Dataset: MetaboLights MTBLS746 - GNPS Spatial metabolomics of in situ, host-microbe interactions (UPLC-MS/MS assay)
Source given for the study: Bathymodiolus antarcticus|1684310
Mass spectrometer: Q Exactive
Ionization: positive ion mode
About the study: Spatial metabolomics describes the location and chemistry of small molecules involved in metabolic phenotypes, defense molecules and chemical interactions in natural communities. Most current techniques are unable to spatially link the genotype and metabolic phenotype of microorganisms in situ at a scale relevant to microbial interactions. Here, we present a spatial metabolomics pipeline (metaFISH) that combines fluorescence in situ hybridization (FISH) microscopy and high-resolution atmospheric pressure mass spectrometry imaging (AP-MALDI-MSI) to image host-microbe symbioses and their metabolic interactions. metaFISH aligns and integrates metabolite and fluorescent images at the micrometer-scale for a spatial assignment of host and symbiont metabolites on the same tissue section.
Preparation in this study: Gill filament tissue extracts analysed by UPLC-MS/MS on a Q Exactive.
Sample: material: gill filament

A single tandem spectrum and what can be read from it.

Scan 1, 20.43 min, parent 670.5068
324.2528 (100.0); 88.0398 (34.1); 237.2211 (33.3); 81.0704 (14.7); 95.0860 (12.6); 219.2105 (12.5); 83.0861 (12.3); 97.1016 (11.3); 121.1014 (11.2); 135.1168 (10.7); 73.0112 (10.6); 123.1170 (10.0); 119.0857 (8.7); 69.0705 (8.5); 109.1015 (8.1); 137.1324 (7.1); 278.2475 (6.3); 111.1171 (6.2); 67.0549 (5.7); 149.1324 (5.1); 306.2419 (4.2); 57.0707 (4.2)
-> Small ions: 149.1324 C11H17+, 137.1324 C10H17+, 135.1168 C10H15+, 123.1170 C9H15+, 121.1014 C9H13+, 119.0857 C9H11+, 111.1171 C8H15+, 109.1015 C8H13+, 97.1016 C7H13+, 95.0860 C7H11+, 88.0398 C3H6NO2+, 83.0861 C6H11+, 81.0704 C6H9+, 69.0705 C5H9+, 67.0549 C5H7+. No formula scored well. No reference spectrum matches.
